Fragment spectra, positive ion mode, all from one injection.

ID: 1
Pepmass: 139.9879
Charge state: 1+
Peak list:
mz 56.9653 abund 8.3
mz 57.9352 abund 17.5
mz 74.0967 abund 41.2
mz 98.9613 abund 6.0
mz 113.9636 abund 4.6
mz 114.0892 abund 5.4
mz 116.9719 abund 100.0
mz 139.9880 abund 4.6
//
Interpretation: Likely inorganic or metal-containing ion. Confidence 0.80. Observed at 8.0 min.

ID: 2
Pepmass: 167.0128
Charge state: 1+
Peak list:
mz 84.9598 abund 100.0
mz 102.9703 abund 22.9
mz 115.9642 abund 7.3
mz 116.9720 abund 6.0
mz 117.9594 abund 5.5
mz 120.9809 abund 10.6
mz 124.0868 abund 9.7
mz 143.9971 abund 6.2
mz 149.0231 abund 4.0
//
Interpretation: Likely inorganic or metal-containing ion. Confidence 0.80. Observed at 7.6 min.

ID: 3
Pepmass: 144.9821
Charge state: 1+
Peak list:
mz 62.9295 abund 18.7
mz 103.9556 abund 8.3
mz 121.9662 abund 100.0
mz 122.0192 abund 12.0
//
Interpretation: Likely inorganic or metal-containing ion. Confidence 0.80. Observed at 7.6 min.

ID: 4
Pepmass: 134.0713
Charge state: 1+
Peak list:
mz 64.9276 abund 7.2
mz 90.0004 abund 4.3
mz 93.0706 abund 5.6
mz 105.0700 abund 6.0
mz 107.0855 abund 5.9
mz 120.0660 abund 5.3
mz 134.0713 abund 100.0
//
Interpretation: Tentative composition C7H8N3+. This scan alone may not settle the call. Observed at 7.6 min.

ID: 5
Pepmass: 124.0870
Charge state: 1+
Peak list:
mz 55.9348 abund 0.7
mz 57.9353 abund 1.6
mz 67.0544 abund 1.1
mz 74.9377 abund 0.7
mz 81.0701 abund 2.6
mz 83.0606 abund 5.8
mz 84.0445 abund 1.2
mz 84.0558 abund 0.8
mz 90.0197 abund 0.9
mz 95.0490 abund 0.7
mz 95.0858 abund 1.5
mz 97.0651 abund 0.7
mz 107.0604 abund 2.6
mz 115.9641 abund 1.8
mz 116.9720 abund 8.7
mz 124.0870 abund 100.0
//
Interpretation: The ion is C6H10N3+. Observed at 8.0 min.

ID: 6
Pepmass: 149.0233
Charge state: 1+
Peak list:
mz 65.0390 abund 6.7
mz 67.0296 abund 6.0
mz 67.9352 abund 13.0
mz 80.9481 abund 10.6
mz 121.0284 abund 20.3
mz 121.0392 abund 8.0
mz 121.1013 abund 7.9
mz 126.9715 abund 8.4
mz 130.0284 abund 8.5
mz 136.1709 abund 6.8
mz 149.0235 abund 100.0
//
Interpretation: The ion is C8H5O3+. Observed at 7.7 min.

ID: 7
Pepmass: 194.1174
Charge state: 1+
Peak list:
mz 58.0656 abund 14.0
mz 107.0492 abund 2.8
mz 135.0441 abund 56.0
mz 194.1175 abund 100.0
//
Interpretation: Tentatively (4-carboxyphenyl)methyl-trimethylazanium, C[N+](C)(C)Cc1ccc(C(=O)O)cc1 (C11H16NO2, [M]+). Confidence 0.58. Observed at 7.6 min.
Ranked candidates for C11H16NO2 [M]+: (4-carboxyphenyl)methyl-trimethylazanium, C[N+](C)(C)Cc1ccc(C(=O)O)cc1 0.58; (3-carboxyphenyl)methyl-trimethylazanium, C[N+](C)(C)Cc1cccc(C(=O)O)c1 0.06; none of these 0.36
Assigned peaks: m/z 194.1175 precursor; m/z 135.0441 C8H7O2+ (C3H9N lost); m/z 107.0492 C7H7O+ (C4H9NO lost); m/z 58.0656 C3H8N+ (C8H8O2 lost)

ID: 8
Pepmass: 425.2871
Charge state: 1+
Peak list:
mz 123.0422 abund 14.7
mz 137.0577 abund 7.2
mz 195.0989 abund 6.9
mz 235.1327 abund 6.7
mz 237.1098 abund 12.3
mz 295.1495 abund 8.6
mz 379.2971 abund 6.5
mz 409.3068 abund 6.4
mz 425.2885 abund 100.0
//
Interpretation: Ion C22H42NaO6+, likely [M+Na]+ of C22H42O6; structure open. Confidence 0.75. Observed at 7.9 min.
Assigned peaks: m/z 425.2885 precursor; m/z 237.1098 C11H18NaO4+ (C11H24O2 lost); m/z 195.0989 C9H16NaO3+; m/z 137.0577 C6H10NaO2+; m/z 123.0422 C5H8NaO2+

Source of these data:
Mass spectrometer: Q Exactive
Method: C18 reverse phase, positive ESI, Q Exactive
Run type: blank
Title: SD Zoo - Rhino fecal samples 2019
Accession: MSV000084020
